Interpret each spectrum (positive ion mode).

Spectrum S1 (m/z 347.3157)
89.060 100
151.097 60 C6H15O4+
90.977 40
64.978 17
133.086 15
253.211 7
73.029 7 C3H5O2+
316.025 7
294.794 7
80.948 6
224.873 6
207.154 6
103.916 6
55.928 5
Call: Likely 2-[2-(2-tetradecoxyethoxy)ethoxy]ethanol, CCCCCCCCCCCCCCOCCOCCOCCO or a close isomer (C20H42O4, [M+H]+). Likely class: Organooxygen compounds. RT = 398 s.
Structure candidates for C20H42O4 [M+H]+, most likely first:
2-[2-(2-tetradecoxyethoxy)ethoxy]ethanol, CCCCCCCCCCCCCCOCCOCCOCCO: 72%
other: 28%

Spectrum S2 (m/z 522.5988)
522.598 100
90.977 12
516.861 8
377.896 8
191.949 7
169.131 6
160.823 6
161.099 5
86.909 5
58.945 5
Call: Best ion formula, uncertain: C36H76N+. RT = 411 s

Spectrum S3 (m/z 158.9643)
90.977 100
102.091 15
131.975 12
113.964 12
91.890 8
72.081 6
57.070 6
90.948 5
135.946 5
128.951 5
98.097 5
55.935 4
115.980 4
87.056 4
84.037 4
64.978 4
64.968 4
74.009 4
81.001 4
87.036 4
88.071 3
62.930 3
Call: Reads as inorganic or metal-containing ion. RT = 398 s

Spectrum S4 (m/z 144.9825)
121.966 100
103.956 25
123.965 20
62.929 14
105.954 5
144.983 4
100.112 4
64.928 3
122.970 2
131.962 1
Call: Reads as inorganic or metal-containing ion. RT = 393 s

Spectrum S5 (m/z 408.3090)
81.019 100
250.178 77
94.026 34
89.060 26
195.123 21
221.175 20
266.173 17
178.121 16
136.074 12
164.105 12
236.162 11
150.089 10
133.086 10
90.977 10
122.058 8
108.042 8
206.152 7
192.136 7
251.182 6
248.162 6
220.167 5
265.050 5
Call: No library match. No confident formula. Fragments with one fitting formula: 133.086 C6H13O3+, 89.060 C4H9O2+. RT = 412 s

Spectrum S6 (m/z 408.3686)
195.123 100 C8H19O5+
89.060 95
133.086 49
196.127 10
151.097 9 C6H15O4+
107.070 8 C4H11O3+
177.112 7
134.089 3
57.070 3
90.063 3
71.086 2
90.977 2
178.116 1
85.101 1
Call: [M+NH4]+ of C22H46O5; a weak lead is 2-[2-[2-(2-tetradecoxyethoxy)ethoxy]ethoxy]ethanol, CCCCCCCCCCCCCCOCCOCCOCCOCCO or something close to it. RT = 396 s.
Structure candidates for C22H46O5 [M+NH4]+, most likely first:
2-[2-[2-(2-tetradecoxyethoxy)ethoxy]ethoxy]ethanol, CCCCCCCCCCCCCCOCCOCCOCCOCCO: 64%
other: 36%

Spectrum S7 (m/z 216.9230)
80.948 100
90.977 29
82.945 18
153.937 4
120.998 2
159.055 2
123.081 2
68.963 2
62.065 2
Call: Probably not a sample metabolite as such: salt cluster ion, C2O2ClF3Na3+. RT = 415 s

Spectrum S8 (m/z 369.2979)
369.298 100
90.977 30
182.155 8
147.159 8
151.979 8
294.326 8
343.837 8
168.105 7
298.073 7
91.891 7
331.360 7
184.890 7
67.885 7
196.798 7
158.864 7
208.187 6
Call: The ion is C20H42NaO4+. This ion alone may not settle the call. RT = 399 s

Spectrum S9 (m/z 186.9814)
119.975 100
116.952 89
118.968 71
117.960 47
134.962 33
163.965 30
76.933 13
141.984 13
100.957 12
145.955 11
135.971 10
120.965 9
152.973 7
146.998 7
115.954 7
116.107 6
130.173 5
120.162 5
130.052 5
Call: Reads as inorganic or metal-containing ion. RT = 402 s

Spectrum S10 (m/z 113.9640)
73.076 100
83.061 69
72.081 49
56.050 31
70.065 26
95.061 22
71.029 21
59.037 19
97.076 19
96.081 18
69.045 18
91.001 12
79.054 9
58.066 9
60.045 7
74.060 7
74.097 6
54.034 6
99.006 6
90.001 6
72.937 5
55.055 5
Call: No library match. No confident formula. RT = 408 s

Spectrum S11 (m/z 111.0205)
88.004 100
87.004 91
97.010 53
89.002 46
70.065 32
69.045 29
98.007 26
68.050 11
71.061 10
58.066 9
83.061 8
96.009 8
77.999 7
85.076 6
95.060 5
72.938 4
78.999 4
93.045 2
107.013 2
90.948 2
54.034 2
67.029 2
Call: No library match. No confident formula. RT = 407 s

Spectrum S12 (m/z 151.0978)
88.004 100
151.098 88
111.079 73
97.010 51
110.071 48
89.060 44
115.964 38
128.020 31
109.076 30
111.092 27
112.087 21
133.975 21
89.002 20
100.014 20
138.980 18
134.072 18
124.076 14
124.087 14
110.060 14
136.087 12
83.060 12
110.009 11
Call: The ion is C7H11N4+. A better scan would help confirm this. RT = 410 s

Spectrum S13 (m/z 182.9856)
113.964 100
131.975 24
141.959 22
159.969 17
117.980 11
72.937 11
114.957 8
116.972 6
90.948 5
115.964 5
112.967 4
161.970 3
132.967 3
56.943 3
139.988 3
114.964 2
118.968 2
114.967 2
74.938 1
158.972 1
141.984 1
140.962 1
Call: Reads as inorganic or metal-containing ion. RT = 399 s

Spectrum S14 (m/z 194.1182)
194.118 100 C11H16NO2+ (precursor)
135.044 59 C8H7O2+ (loss of C3H9N)
135.117 57 C10H15+ (loss of CHNO2)
89.060 26
58.066 14 C3H8N+
107.086 8 C8H11+ (loss of C3H5NO2)
136.048 7
131.951 7
136.121 7
125.965 7
93.070 7 C7H9+
60.045 6 C2H6NO+
149.060 5 C9H9O2+ (loss of C2H7N)
149.962 5
113.964 5
133.087 5
142.967 4
92.012 4
192.171 4
166.108 4
63.032 4
61.026 4
Call: Best ion formula, uncertain: C11H16NO2+. RT = 402 s.
Structure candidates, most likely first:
(3-carboxyphenyl)methyl-trimethylazanium, C[N+](C)(C)Cc1cccc(C(=O)O)c1 as [M]+: 30%
(4-carboxyphenyl)methyl-trimethylazanium, C[N+](C)(C)Cc1ccc(C(=O)O)cc1 as [M]+: 17%
1,3-Benzodioxolylbutanamine, CCC(N)Cc1ccc2c(c1)OCO2 as [M+H]+: 7%
other: 46%

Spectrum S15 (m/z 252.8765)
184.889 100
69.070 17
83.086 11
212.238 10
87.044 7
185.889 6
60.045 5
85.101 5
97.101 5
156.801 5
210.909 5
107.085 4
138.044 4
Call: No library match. No confident formula. RT = 407 s

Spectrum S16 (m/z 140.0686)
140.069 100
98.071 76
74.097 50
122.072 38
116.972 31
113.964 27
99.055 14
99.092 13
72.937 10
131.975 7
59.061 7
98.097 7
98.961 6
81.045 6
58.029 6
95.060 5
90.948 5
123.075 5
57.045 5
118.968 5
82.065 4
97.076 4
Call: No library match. No confident formula. Fragments with one fitting formula: 99.055 C4H7N2O+, 98.071 C4H8N3+, 95.060 C5H7N2+, 81.045 C4H5N2+, 59.061 C2H7N2+, 58.029 C2H4NO+. RT = 416 s

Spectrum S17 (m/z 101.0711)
59.061 100 C2H7N2+ (loss of C2H2O)
60.045 19 C2H6NO+ (loss of C2H3N)
101.071 7 C4H9N2O+ (precursor)
60.064 3
58.066 2
56.050 1
58.029 1
74.097 1
Call: Likely formula C4H8N2O ([M+H]+, ion C4H9N2O+). RT = 412 s.
Structure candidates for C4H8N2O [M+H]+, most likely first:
N-(1-aminoethenyl)acetamide, C=C(N)NC(C)=O: 19%
N-(methyliminomethyl)acetamide, CN=CNC(C)=O: 7%
other: 74%

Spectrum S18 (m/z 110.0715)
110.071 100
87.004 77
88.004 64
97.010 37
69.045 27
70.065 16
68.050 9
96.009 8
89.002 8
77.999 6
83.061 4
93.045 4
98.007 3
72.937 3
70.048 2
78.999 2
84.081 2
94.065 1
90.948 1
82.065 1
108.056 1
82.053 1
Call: The ion is C5H8N3+. A better scan would help confirm this. Some main peaks are unassigned, so the spectrum may be mixed. RT = 415 s

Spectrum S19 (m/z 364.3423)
151.097 100 C6H15O4+
89.060 81
133.086 14
152.100 7
90.977 5
107.070 5 C4H11O3+
90.063 3
80.948 3
82.945 2
158.964 1
153.101 1
57.070 1
71.086 1
85.101 1
Call: [M+NH4]+ of C20H42O4; a weak lead is 2-[2-(2-tetradecoxyethoxy)ethoxy]ethanol, CCCCCCCCCCCCCCOCCOCCOCCO or something close to it. RT = 397 s.
Structure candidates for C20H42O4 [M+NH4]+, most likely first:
2-[2-(2-tetradecoxyethoxy)ethoxy]ethanol, CCCCCCCCCCCCCCOCCOCCOCCO: 59%
other: 41%

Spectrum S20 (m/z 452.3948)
89.060 100
133.086 69
239.149 66 C10H23O6+
177.112 9
240.153 7
151.097 5 C6H15O4+
195.123 5 C8H19O5+
90.063 4
134.090 3
90.977 3
87.044 2
57.070 2
71.086 1
107.070 1
85.101 1
Call: Likely CCCCCCCCCCCCCCOCCOCCOCCOCCOCCO or a close isomer (C24H50O6, [M+NH4]+). RT = 395 s.
Structure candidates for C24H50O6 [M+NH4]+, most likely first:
CCCCCCCCCCCCCCOCCOCCOCCOCCOCCO: 75%
other: 25%

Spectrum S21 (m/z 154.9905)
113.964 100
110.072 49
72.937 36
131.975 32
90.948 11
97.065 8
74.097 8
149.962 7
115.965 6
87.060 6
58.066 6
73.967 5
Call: Probably not a sample metabolite as such: iron adduct ion, FeC4H7N2O+. RT = 393 s

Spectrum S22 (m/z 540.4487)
89.060 100
133.086 66
327.202 25 C14H31O8+
177.112 13
328.204 4
90.063 4
200.953 3
87.044 3
134.090 3
239.149 3
283.175 3
64.978 3
195.123 2
90.977 2
221.138 2
71.086 2
131.071 1
178.116 1
256.264 1
411.741 1
272.868 1
526.986 1
Call: [M+NH4]+ of C28H58O8; a weak lead is CCCCCCCCCCCCCCOCCOCCOCCOCCOCCOCCOCCO or something close to it. RT = 392 s.
Structure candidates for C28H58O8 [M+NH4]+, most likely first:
CCCCCCCCCCCCCCOCCOCCOCCOCCOCCOCCOCCO: 59%
other: 41%

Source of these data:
Run details: blank injection
Repository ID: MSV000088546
